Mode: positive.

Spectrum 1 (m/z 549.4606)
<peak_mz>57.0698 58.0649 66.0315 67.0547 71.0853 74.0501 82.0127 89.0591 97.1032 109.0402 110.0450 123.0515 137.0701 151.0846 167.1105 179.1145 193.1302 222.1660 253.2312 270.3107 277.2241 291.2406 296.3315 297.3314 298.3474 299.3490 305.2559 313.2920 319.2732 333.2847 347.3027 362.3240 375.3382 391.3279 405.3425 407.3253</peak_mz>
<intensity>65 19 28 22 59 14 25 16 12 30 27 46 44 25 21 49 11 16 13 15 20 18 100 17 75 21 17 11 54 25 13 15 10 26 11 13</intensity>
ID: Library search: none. Tentative formulas, best first: C33H61N2O4+, score 0.11. Low-mass fragments fit 89.0591 C4H9O2+, 71.0853 C5H11+, 67.0547 C5H7+, 58.0649 C3H8N+, 57.0698 C4H9+. It comes off at 10.2 min.

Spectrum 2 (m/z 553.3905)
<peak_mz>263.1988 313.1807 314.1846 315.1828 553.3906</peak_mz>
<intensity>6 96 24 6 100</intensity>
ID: Ion C30H58NaO5S+, likely [M+Na]+ of C30H58O5S; structure open. It comes off at 10.2 min.
Peak assignments: 553.3906 = precursor | 313.1807 = C15H30NaO3S+ | 263.1988 = C15H28NaO2+
Structure candidates for C30H58O5S [M+Na]+, most likely first: Didodecyl 3,3'-sulphinylbispropionate, CCCCCCCCCCCCOC(=O)CC[S+]([O-])CCC(=O)OCCCCCCCCCCCC: 21% | not listed: 79%

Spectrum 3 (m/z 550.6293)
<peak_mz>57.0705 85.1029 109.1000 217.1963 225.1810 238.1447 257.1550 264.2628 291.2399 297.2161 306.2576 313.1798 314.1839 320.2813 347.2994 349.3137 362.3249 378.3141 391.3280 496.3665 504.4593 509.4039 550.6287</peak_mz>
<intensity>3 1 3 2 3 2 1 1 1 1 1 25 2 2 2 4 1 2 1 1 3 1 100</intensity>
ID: Tentative composition C38H80N+. It comes off at 10.3 min.

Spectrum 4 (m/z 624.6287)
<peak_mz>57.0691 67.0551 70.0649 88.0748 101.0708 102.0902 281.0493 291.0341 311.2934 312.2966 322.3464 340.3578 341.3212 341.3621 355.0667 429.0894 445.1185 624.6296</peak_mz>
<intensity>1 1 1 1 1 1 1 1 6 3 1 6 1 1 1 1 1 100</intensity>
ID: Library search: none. Formula: undetermined. Low-mass fragments fit 101.0708 C4H9N2O+, 70.0649 C4H8N+, 67.0551 C5H7+, 57.0691 C4H9+. It comes off at 10.4 min.

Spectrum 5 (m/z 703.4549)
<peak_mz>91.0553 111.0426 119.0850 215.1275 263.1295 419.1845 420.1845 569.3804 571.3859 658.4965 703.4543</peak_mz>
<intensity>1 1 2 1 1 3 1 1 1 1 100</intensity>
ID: Ion C42H64NaO7+, likely [M+Na]+ of C42H64O7; structure open. It comes off at 10.5 min.
Peak assignments: 703.4543 = precursor | 569.3804 = C33H54NaO6+ | 419.1845 = C24H28NaO5+ | 263.1295 = C15H19O4+ | 215.1275 = C11H19O4+ | 119.0850 = C9H11+ | 111.0426 = C4H8NaO2+
Structure candidates for C42H64O7 [M+Na]+, most likely first: CCCCCCCCCCCCCCCCCC(=O)OCC(O)C1OC(c2ccc(C)c(C)c2)OC2COC(c3ccc(C)c(C)c3)OC21: 49% | CCCCCCCCCCCCCCCCCC(=O)OCC(O)C1OC(c2ccc(CC)cc2)OC2COC(c3ccc(CC)cc3)OC21 (in silico): 3% | not listed: 48%

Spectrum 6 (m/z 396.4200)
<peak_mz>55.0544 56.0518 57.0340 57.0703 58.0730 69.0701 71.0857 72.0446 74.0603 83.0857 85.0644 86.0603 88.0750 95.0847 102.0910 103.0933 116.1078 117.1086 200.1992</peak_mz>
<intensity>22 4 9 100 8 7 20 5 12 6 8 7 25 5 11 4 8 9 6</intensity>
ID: Ion C26H54NO+, likely [M+H]+ of C26H53NO; structure open. It comes off at 10.5 min.
Peak assignments: 116.1078 = C6H14NO+ | 102.0910 = C5H12NO+ | 95.0847 = C7H11+ | 88.0750 = C4H10NO+ | 86.0603 = C4H8NO+ | 85.0644 = C5H9O+ | 83.0857 = C6H11+ | 74.0603 = C3H8NO+ | 72.0446 = C3H6NO+ | 71.0857 = C5H11+ | 69.0701 = C5H9+ | 57.0703 = C4H9+ | 57.0340 = C3H5O+ | 55.0544 = C4H7+
Structure candidates for C26H53NO [M+H]+, most likely first: Hexacosanamide, CCCCCCCCCCCCCCCCCCCCCCCCCC(N)=O: 30% | N-tetradecyldodecanamide, CCCCCCCCCCCCCCNC(=O)CCCCCCCCCCC: 3% | not listed: 67%

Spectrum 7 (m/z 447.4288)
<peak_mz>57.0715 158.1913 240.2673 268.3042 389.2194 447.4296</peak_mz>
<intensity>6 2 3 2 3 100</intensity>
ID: Tentative composition C27H56N2NaO+. This ion alone may not settle the call. It comes off at 10.7 min.

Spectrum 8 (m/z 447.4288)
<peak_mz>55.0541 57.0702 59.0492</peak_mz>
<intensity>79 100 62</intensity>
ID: Tentative composition C27H56N2NaO+. This ion alone may not settle the call. It comes off at 10.7 min.
Peak assignments: 59.0492 = C3H7O+ | 57.0702 = C4H9+ | 55.0541 = C4H7+

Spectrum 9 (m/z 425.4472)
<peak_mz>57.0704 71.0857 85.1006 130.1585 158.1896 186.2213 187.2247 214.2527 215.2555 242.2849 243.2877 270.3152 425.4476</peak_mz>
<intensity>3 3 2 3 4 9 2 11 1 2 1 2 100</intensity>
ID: Likely 1-dodecyl-3-tetradecylurea, CCCCCCCCCCCCCCNC(=O)NCCCCCCCCCCCC or a close isomer (C27H56N2O, [M+H]+). Class: Organic carbonic acids and derivatives. It comes off at 10.7 min.
Peak assignments: 425.4476 = precursor | 270.3152 = C18H40N+ | 242.2849 = C16H36N+ | 214.2527 = C14H32N+ | 186.2213 = C12H28N+ | 158.1896 = C10H24N+ | 130.1585 = C8H20N+ | 85.1006 = C6H13+ | 71.0857 = C5H11+ | 57.0704 = C4H9+
Structure candidates for C27H56N2O [M+H]+, most likely first: 1-dodecyl-3-tetradecylurea, CCCCCCCCCCCCCCNC(=O)NCCCCCCCCCCCC: 72% | not listed: 28%

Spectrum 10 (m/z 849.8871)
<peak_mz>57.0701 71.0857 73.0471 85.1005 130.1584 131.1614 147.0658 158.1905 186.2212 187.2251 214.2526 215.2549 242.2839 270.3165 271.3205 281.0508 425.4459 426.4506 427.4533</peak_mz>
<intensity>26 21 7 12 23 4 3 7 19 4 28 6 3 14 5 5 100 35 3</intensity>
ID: Tentatively 1-dodecyl-3-tetradecylurea, CCCCCCCCCCCCCCNC(=O)NCCCCCCCCCCCC or a related isomer (C27H56N2O, [2M+H]+). This ion alone may not settle the call. It comes off at 10.7 min.
Peak assignments: 425.4459 = C27H57N2O+ | 270.3165 = C18H40N+ | 214.2526 = C14H32N+ | 186.2212 = C12H28N+ | 158.1905 = C10H24N+ | 130.1584 = C8H20N+ | 85.1005 = C6H13+ | 71.0857 = C5H11+ | 57.0701 = C4H9+

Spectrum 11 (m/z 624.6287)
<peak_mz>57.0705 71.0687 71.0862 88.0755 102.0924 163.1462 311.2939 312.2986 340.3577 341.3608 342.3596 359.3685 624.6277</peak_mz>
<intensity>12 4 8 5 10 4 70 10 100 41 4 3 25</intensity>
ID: Tentatively 2-[2-hydroxyethyl(octadecyl)amino]ethyl octadecanoate, CCCCCCCCCCCCCCCCCCN(CCO)CCOC(=O)CCCCCCCCCCCCCCCCC or a related isomer (C40H81NO3, [M+H]+). It comes off at 10.9 min.
Peak assignments: 624.6277 = precursor | 340.3577 = C22H46NO+ | 311.2939 = C20H39O2+ | 102.0924 = C5H12NO+ | 88.0755 = C4H10NO+ | 71.0862 = C5H11+ | 57.0705 = C4H9+
Structure candidates for C40H81NO3 [M+H]+, most likely first: 2-[2-hydroxyethyl(octadecyl)amino]ethyl octadecanoate, CCCCCCCCCCCCCCCCCCN(CCO)CCOC(=O)CCCCCCCCCCCCCCCCC: 70% | not listed: 30%

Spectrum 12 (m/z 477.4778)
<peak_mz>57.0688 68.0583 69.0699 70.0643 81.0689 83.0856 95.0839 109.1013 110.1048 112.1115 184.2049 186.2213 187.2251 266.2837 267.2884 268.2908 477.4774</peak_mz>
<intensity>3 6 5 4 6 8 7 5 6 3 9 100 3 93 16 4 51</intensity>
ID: Ion C31H61N2O+, likely [M+H]+ of C31H60N2O; structure open. It comes off at 11.0 min.
Peak assignments: 477.4774 = precursor | 266.2837 = C18H36N+ | 186.2213 = C12H28N+ | 109.1013 = C8H13+ | 83.0856 = C6H11+ | 69.0699 = C5H9+
Structure candidates for C31H60N2O [M+H]+, most likely first: CCCCCC=CCC=CCCCCCCCCNC(=O)NCCCCCCCCCCCC (in silico): 19% | not listed: 81%

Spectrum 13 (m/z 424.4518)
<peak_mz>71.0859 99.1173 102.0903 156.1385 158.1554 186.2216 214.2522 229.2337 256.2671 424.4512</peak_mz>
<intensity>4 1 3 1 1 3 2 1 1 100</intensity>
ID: Tentatively N-dodecylhexadecanamide, CCCCCCCCCCCCCCCC(=O)NCCCCCCCCCCCC or a related isomer (C28H57NO, [M+H]+). It comes off at 11.5 min.
Peak assignments: 424.4512 = precursor | 214.2522 = C14H32N+ | 186.2216 = C12H28N+ | 156.1385 = C9H18NO+ | 99.1173 = C7H15+ | 71.0859 = C5H11+
Structure candidates for C28H57NO [M+H]+, most likely first: N-dodecylhexadecanamide, CCCCCCCCCCCCCCCC(=O)NCCCCCCCCCCCC: 60% | N-nonadecylnonanamide, CCCCCCCCCCCCCCCCCCCNC(=O)CCCCCCCC: 12% | not listed: 28%

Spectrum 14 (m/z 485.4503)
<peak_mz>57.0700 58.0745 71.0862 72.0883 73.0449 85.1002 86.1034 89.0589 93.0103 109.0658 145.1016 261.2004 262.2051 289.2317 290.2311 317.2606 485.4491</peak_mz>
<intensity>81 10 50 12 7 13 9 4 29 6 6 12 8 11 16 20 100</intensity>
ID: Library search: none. Formula: undetermined. Low-mass fragments fit 145.1016 C11H13+, 109.0658 C7H9O+, 89.0589 C4H9O2+, 71.0862 C5H11+, 57.0700 C4H9+. It comes off at 11.5 min.

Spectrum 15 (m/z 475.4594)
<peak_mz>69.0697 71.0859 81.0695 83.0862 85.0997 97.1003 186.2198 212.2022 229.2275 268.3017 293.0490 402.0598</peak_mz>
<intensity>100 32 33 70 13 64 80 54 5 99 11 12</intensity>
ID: Tentative composition C29H60N2NaO+. This ion alone may not settle the call. It comes off at 11.7 min.
Peak assignments: 229.2275 = C13H29N2O+ | 212.2022 = C13H26NO+ | 83.0862 = C6H11+ | 81.0695 = C6H9+ | 71.0859 = C5H11+ | 69.0697 = C5H9+

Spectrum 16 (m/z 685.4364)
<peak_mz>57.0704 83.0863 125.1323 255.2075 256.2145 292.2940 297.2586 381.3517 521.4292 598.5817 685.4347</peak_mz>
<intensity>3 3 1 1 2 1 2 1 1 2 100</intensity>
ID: Likely Tris(2,4-di-tert-butylphenyl)phosphate, CC(C)(C)c1ccc(OP(=O)(Oc2ccc(C(C)(C)C)cc2C(C)(C)C)Oc2ccc(C(C)(C)C)cc2C(C)(C)C)c(C(C)(C)C)c1 (C42H63O4P, [M+Na]+). Class: Organic phosphoric acids and derivatives. This ion alone may not settle the call. It comes off at 11.9 min.
Peak assignments: 685.4347 = precursor | 297.2586 = C22H33+ | 125.1323 = C9H17+ | 83.0863 = C6H11+ | 57.0704 = C4H9+

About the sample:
Source: Tunicata
MS platform: 6545 Q-TOF LC/MS
Preparation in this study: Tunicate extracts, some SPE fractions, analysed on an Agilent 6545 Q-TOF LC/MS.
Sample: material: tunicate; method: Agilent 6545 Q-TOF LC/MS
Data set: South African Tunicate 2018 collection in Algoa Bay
